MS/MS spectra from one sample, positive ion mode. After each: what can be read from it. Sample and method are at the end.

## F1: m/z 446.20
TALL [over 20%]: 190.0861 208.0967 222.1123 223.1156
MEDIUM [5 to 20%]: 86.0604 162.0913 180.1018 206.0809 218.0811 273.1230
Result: Low-mass fragments fit 86.0604 C4H8NO+. It comes off at 2.2 min.

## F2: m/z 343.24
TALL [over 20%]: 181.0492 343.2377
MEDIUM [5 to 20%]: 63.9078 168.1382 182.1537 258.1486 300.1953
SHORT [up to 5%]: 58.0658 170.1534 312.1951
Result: Low-mass fragments fit 168.1382 C10H18NO+, 58.0658 C3H8N+. It comes off at 2.2 min.

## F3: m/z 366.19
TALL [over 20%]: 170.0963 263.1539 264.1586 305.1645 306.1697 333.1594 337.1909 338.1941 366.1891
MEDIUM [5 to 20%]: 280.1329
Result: Low-mass fragments fit 170.0963 C12H12N+. It comes off at 2.3 min.

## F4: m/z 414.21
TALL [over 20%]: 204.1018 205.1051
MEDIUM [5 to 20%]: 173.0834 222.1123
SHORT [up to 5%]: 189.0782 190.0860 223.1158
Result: Unassigned. It comes off at 2.3 min.

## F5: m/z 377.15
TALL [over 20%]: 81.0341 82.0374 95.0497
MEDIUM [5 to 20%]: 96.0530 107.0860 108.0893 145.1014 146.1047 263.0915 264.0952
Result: Low-mass fragments fit 145.1014 C11H13+, 107.0860 C8H11+, 95.0497 C6H7O+, 81.0341 C5H5O+. It comes off at 2.4 min.

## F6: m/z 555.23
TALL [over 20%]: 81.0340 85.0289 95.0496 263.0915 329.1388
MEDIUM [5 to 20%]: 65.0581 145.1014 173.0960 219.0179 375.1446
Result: Low-mass fragments fit 145.1014 C11H13+, 95.0496 C6H7O+, 85.0289 C4H5O2+, 81.0340 C5H5O+. It comes off at 2.4 min.

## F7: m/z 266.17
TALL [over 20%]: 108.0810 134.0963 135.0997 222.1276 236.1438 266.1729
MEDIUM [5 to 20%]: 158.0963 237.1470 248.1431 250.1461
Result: Low-mass fragments fit 134.0963 C9H12N+, 108.0810 C7H10N+. It comes off at 2.6 min.

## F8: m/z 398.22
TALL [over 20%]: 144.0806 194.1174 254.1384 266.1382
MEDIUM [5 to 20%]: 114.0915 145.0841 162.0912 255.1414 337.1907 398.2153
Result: Low-mass fragments fit 144.0806 C10H10N+, 114.0915 C6H12NO+. It comes off at 2.6 min.

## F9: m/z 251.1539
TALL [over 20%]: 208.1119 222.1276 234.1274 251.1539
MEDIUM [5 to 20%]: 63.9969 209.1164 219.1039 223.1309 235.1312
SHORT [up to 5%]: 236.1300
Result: No annotation. It comes off at 2.6 min.

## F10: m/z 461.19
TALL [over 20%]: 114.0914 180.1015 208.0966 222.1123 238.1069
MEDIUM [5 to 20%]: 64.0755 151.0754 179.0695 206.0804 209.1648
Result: Low-mass fragments fit 114.0914 C6H12NO+. It comes off at 2.6 min.

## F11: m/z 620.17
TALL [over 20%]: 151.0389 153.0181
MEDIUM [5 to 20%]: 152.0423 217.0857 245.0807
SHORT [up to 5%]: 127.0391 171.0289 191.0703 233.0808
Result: Unassigned. It comes off at 2.7 min.

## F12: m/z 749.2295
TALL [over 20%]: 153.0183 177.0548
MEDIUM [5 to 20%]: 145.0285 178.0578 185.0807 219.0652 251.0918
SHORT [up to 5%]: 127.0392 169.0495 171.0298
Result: No annotation. It comes off at 2.7 min.

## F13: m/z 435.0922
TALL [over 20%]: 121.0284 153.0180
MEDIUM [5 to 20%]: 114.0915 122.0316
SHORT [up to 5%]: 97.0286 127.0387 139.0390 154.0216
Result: Low-mass fragments fit 114.0915 C6H12NO+. It comes off at 2.8 min.

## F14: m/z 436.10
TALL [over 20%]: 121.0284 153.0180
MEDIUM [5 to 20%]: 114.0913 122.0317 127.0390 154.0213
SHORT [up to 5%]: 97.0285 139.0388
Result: Low-mass fragments fit 127.0390 C6H7O3+, 114.0913 C6H12NO+. It comes off at 2.8 min.

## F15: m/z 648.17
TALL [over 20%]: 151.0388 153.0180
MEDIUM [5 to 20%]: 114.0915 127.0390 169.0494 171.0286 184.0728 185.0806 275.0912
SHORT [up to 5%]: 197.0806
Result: Low-mass fragments fit 127.0390 C6H7O3+, 114.0915 C6H12NO+. It comes off at 2.8 min.

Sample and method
Organism or sample type: Euphorbiaceae
Mass spectrometer: Q-Exactive Plus
Study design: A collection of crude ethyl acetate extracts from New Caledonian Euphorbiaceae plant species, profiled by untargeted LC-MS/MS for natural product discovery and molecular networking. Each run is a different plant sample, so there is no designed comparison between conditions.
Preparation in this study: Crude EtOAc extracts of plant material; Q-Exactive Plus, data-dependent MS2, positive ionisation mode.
Material: plant crude extract
Extract: ethyl acetate
Method: Q-Exactive Plus, ddMS2, positive mode
Setting: New Caledonia
Project: New Caledonian Euphorbiaceae part1
